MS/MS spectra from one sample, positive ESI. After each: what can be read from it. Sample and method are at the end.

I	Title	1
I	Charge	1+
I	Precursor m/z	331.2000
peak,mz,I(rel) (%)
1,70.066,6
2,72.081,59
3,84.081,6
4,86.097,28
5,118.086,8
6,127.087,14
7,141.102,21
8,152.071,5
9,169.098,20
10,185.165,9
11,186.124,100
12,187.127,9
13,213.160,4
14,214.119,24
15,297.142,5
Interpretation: [M+H]+ of C14H26N4O5; a weak lead is Asn-Val-Val, CC(C)C(NC(=O)C(NC(=O)C(N)CC(N)=O)C(C)C)C(=O)O or something close to it. Class: Polypeptides. Estimated probability 0.52. Retention 49 s.
Candidates for C14H26N4O5 [M+H]+, with the chance of each: Asn-Val-Val, CC(C)C(NC(=O)C(NC(=O)C(N)CC(N)=O)C(C)C)C(=O)O, p=0.37; none of these, p=0.63
Peaks: 70.066 = C4H8N+; 72.081 = C4H10N+; 84.081 = C5H10N+; 86.097 = C5H12N+; 118.086 = C5H12NO2+; 127.087 = C6H11N2O+; 141.102 = C7H13N2O+; 152.071 = C8H10NO2+; 169.098 = C8H13N2O2+; 185.165 = C10H21N2O+; 186.124 = C8H16N3O2+; 213.160 = C11H21N2O2+; 214.119 = C9H16N3O3+

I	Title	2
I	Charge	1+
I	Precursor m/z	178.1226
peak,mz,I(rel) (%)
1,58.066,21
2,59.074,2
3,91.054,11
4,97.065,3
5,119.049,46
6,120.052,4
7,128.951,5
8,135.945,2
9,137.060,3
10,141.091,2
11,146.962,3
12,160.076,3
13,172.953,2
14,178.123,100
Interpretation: [M]+ of C11H16NO; a weak lead is trimethyl(phenacyl)azanium, C[N+](C)(C)CC(=O)c1ccccc1 or something close to it. Estimated probability 0.51. Retention 40 s.
Candidates for C11H16NO [M]+, with the chance of each: trimethyl(phenacyl)azanium, C[N+](C)(C)CC(=O)c1ccccc1, p=0.44; none of these, p=0.56
Peaks: 58.066 = C3H8N+; 91.054 = C7H7+ (loss of C4H9NO); 97.065 = C6H9O+ (loss of C5H7N); 119.049 = C8H7O+ (loss of C3H9N); 178.123 = C11H16NO+ precursor

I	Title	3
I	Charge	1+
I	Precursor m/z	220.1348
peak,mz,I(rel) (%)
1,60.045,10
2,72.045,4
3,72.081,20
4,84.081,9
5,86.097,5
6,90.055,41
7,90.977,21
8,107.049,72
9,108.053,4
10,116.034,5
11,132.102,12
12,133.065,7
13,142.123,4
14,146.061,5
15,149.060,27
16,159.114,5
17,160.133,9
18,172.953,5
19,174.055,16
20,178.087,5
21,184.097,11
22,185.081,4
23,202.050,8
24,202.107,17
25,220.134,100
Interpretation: Best ion formula, uncertain: C13H18NO2+. The call may need more than this one scan. Estimated probability 0.54. Retention 41 s.
Peaks: 60.045 = C2H6NO+; 72.045 = C3H6NO+; 72.081 = C4H10N+; 84.081 = C5H10N+; 86.097 = C5H12N+; 90.055 = C3H8NO2+; 107.049 = C7H7O+; 132.102 = C6H14NO2+ (loss of C7H4); 133.065 = C9H9O+ (loss of C4H9NO); 146.061 = C9H8NO+ (loss of C4H10O); 149.060 = C9H9O2+ (loss of C4H9N); 178.087 = C10H12NO2+ (loss of C3H6); 220.134 = C13H18NO2+ precursor

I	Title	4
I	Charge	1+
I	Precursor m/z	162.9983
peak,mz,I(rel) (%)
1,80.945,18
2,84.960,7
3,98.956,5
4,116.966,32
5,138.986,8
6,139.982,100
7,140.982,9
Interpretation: Likely inorganic or metal-containing ion. Estimated probability 0.80. Retention 45 s.

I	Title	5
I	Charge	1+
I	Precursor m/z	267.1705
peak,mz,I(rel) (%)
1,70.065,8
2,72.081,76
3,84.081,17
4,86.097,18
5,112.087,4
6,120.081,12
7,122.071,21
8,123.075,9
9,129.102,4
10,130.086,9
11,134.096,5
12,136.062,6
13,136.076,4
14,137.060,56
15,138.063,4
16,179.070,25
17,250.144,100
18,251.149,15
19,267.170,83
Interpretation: [M+H]+ of C14H22N2O3; best candidate, uncertain: COc1cc(CCC(=O)NCCCCN)ccc1O. Class: Phenols. Estimated probability 0.60. Retention 53 s.
Candidates for C14H22N2O3 [M+H]+, with the chance of each: COc1cc(CCC(=O)NCCCCN)ccc1O, p=0.60; COc1ccc(CCC(=O)NCCCCN)cc1O (in silico), p=0.04; none of these, p=0.36
Peaks: 70.065 = C4H8N+; 72.081 = C4H10N+; 84.081 = C5H10N+; 86.097 = C5H12N+; 120.081 = C8H10N+; 129.102 = C6H13N2O+; 130.086 = C6H12NO2+; 134.096 = C9H12N+; 136.076 = C8H10NO+; 137.060 = C8H9O2+; 179.070 = C10H11O3+ (loss of C4H12N2); 250.144 = C14H20NO3+ (loss of NH3); 267.170 = C14H23N2O3+ precursor

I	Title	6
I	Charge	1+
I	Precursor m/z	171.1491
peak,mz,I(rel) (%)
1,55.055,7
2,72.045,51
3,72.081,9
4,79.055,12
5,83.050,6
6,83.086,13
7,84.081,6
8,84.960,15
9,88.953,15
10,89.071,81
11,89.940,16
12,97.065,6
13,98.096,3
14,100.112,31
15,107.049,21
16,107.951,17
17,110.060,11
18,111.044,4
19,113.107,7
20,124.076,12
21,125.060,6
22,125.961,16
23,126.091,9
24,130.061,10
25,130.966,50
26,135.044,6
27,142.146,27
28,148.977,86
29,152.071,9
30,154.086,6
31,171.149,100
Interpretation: Ion C9H19N2O+, likely [M+H]+ of C9H18N2O; structure open. Retention 45 s.

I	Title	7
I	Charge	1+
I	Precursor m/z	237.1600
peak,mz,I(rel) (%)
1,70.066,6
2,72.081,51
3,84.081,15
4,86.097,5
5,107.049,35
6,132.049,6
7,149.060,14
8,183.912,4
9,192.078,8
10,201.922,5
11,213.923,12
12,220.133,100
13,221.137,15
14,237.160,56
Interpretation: [M+H]+ of C13H20N2O2; best candidate, uncertain: N-(4-aminobutyl)-3-(4-hydroxyphenyl)propanimidic acid, NCCCCNC(=O)CCc1ccc(O)cc1. Estimated probability 0.60. Retention 46 s.
Candidates for C13H20N2O2 [M+H]+, with the chance of each: N-(4-aminobutyl)-3-(4-hydroxyphenyl)propanimidic acid, NCCCCNC(=O)CCc1ccc(O)cc1, p=0.60; N-(4-aminobutyl)-3-(2-hydroxyphenyl)propanamide, NCCCCNC(=O)CCc1ccccc1O, p=0.05; none of these, p=0.35
Peaks: 70.066 = C4H8N+; 72.081 = C4H10N+; 84.081 = C5H10N+; 86.097 = C5H12N+; 107.049 = C7H7O+; 149.060 = C9H9O2+ (loss of C4H12N2); 220.133 = C13H18NO2+ (loss of NH3); 237.160 = C13H21N2O2+ precursor

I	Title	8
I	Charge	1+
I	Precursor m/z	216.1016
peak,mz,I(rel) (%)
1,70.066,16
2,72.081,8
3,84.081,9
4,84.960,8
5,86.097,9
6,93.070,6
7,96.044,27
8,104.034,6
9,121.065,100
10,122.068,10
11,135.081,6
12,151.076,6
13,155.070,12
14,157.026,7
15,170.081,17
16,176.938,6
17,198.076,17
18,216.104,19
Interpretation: Ion C13H14NO2+, likely [M+H]+ of C13H13NO2; structure open. Estimated probability 0.80. Retention 47 s.
Peaks: 70.066 = C4H8N+; 84.081 = C5H10N+; 93.070 = C7H9+; 96.044 = C5H6NO+; 121.065 = C8H9O+ (loss of C5H5NO); 135.081 = C9H11O+ (loss of C4H3NO); 151.076 = C9H11O2+ (loss of C4H3N); 216.104 = C13H14NO2+ precursor

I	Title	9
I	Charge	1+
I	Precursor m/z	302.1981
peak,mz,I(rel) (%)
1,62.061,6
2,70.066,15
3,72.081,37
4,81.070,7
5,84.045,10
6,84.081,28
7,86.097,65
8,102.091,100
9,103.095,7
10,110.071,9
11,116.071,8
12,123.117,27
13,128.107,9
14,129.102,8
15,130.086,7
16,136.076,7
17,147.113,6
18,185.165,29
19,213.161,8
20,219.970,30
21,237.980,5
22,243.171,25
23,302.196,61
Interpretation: Best ion formula, uncertain: C15H28NO5+. A better scan would help confirm this. Estimated probability 0.72. Retention 45 s.
Candidates for C15H27NO5 [M+H]+, with the chance of each: CC1(C)CC(OC(=O)CCC(=O)O)CC(C)(C)N1CCO, p=0.40; CC1(C)CC(O)CC(C)(C)N1CCOC(=O)CCC(=O)O, p=0.03; none of these, p=0.57
Peaks: 62.061 = C2H8NO+; 70.066 = C4H8N+; 72.081 = C4H10N+; 81.070 = C6H9+; 84.045 = C4H6NO+; 84.081 = C5H10N+; 86.097 = C5H12N+; 102.091 = C5H12NO+; 116.071 = C5H10NO2+; 123.117 = C9H15+; 128.107 = C7H14NO+; 130.086 = C6H12NO2+; 136.076 = C8H10NO+; 302.196 = C15H28NO5+ precursor

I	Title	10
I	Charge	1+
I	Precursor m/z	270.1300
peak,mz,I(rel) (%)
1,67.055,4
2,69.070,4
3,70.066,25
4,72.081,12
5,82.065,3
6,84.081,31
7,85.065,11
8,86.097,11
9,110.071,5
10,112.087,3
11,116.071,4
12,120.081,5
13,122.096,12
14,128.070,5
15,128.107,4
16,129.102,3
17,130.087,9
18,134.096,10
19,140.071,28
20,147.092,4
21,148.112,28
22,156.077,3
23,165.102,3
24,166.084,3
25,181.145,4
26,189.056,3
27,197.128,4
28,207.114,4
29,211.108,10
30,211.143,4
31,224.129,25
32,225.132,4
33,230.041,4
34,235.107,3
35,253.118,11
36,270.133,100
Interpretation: Small ions: 134.096 C9H12N+, 120.081 C8H10N+, 116.071 C5H10NO2+, 86.097 C5H12N+, 84.081 C5H10N+, 82.065 C5H8N+, 72.081 C4H10N+, 70.066 C4H8N+, 69.070 C5H9+, 67.055 C5H7+. Retention 46 s.

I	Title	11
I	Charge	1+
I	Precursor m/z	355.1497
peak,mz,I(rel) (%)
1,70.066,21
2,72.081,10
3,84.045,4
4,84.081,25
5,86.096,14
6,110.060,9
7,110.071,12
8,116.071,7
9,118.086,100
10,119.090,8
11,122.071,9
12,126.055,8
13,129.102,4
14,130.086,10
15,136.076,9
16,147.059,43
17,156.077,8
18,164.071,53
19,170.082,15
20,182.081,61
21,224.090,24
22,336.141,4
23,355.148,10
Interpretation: Ion C16H23N2O7+, likely [M+H]+ of C16H22N2O7; structure open. A better scan would help confirm this. Estimated probability 0.73. Retention 40 s.
Peaks: 70.066 = C4H8N+; 72.081 = C4H10N+; 84.045 = C4H6NO+; 84.081 = C5H10N+; 86.096 = C5H12N+; 110.060 = C6H8NO+; 116.071 = C5H10NO2+; 118.086 = C5H12NO2+; 126.055 = C6H8NO2+; 129.102 = C6H13N2O+; 130.086 = C6H12NO2+; 136.076 = C8H10NO+; 164.071 = C9H10NO2+; 170.082 = C8H12NO3+; 182.081 = C9H12NO3+; 355.148 = C16H23N2O7+ precursor

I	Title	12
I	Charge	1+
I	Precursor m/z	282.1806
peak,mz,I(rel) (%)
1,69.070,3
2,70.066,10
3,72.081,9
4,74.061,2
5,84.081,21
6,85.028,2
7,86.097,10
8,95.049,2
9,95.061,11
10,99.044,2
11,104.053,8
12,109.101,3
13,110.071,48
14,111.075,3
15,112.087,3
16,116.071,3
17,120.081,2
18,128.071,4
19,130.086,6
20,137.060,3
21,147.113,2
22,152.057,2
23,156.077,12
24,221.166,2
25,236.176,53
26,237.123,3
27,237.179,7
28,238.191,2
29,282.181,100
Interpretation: [M+H]+ of C14H23N3O3; probably 3-(1H-imidazol-5-yl)-2-(octanoylamino)propanoic acid, CCCCCCCC(=O)NC(Cc1cnc[nH]1)C(=O)O or a near isomer. Class: Carboxylic acids and derivatives. Estimated probability 0.76. Retention 49 s.
Candidates for C14H23N3O3 [M+H]+, with the chance of each: 3-(1H-imidazol-5-yl)-2-(octanoylamino)propanoic acid, CCCCCCCC(=O)NC(Cc1cnc[nH]1)C(=O)O, p=0.20; none of these, p=0.80
Peaks: 69.070 = C5H9+; 70.066 = C4H8N+; 72.081 = C4H10N+; 74.061 = C3H8NO+; 84.081 = C5H10N+; 85.028 = C4H5O2+; 86.097 = C5H12N+; 95.049 = C6H7O+; 95.061 = C5H7N2+; 99.044 = C5H7O2+; 109.101 = C8H13+; 110.071 = C5H8N3+; 112.087 = C5H10N3+; 116.071 = C5H10NO2+; 120.081 = C8H10N+; 128.071 = C6H10NO2+; 130.086 = C6H12NO2+; 137.060 = C8H9O2+; 147.113 = C6H15N2O2+; 156.077 = C6H10N3O2+; 221.166 = C13H21N2O+ (loss of CH3NO2); 236.176 = C13H22N3O+ (loss of CH2O2); 237.123 = C12H17N2O3+ (loss of C2H7N); 238.191 = C13H24N3O+ (loss of CO2); 282.181 = C14H24N3O3+ precursor

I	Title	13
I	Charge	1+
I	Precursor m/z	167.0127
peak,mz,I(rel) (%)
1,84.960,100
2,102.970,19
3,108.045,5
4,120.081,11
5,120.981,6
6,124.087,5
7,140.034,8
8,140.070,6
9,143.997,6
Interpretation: Reads as calcium adduct ion (CaC5H7N2O2+). Estimated probability 0.86. Retention 40 s.

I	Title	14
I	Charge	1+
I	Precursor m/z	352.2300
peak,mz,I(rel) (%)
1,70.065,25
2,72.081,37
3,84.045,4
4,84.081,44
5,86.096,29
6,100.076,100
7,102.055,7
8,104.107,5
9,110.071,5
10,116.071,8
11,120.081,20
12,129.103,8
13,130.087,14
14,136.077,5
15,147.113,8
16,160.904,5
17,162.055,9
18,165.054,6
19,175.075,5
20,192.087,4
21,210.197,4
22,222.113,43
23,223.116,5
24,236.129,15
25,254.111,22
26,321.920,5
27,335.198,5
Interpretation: Small ions: 136.077 C8H10NO+, 120.081 C8H10N+, 116.071 C5H10NO2+, 102.055 C4H8NO2+, 86.096 C5H12N+, 84.081 C5H10N+, 72.081 C4H10N+, 70.065 C4H8N+. Retention 46 s.

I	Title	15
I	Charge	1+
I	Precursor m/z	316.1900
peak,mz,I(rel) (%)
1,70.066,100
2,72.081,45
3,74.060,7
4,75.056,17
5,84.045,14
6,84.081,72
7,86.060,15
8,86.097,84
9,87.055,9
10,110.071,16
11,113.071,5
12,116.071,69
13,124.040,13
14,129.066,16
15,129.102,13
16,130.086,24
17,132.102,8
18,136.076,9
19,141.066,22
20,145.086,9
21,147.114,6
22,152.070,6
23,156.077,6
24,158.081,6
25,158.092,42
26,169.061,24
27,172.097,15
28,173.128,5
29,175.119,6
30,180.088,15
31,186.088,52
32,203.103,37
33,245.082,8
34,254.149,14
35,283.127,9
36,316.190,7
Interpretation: Small ions: 116.071 C5H10NO2+, 113.071 C5H9N2O+, 87.055 C3H7N2O+, 86.097 C5H12N+, 86.060 C4H8NO+, 84.081 C5H10N+, 84.045 C4H6NO+, 75.056 C2H7N2O+, 74.060 C3H8NO+, 72.081 C4H10N+, 70.066 C4H8N+. Retention 40 s.

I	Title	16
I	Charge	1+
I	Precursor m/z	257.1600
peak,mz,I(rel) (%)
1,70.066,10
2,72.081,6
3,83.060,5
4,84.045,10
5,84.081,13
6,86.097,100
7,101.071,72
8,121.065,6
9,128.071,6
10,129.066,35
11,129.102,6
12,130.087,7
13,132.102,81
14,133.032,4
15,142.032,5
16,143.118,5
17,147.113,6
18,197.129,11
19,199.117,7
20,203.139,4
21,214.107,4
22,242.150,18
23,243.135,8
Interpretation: Ion C11H21N4O3+, likely [M+H]+ of C11H20N4O3; structure open. A better scan would help confirm this. Estimated probability 0.86. Retention 41 s.
Candidates for C11H20N4O3 [M+H]+, with the chance of each: N=C(N)NCCCCC(=O)N1CCCC1C(=O)O (in silico), p=0.12; none of these, p=0.88
Peaks: 70.066 = C4H8N+; 72.081 = C4H10N+; 83.060 = C4H7N2+; 84.045 = C4H6NO+; 84.081 = C5H10N+; 86.097 = C5H12N+; 101.071 = C4H9N2O+; 121.065 = C8H9O+; 128.071 = C6H10NO2+; 129.066 = C5H9N2O2+; 129.102 = C6H13N2O+; 130.087 = C6H12NO2+; 132.102 = C6H14NO2+; 143.118 = C7H15N2O+; 147.113 = C6H15N2O2+; 197.129 = C10H17N2O2+ (loss of CH4N2O); 203.139 = C9H19N2O3+ (loss of C2H2N2)

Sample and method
Sample origin: Mus musculus
Mass spectrometer: Q Exactive
Preparation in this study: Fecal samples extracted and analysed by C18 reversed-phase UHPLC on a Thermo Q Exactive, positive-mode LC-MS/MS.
Medium: regular chow diet
Latitude and longitude as deposited: 42.06 N, 87.67 W
Material: feces
Treatment: sleep disruption
Time: day 4 of sleep disruption
Strain: C57BL/6N
Method: C18 RP UHPLC, Q Exactive, positive mode
Data set: ONR MouseStudy
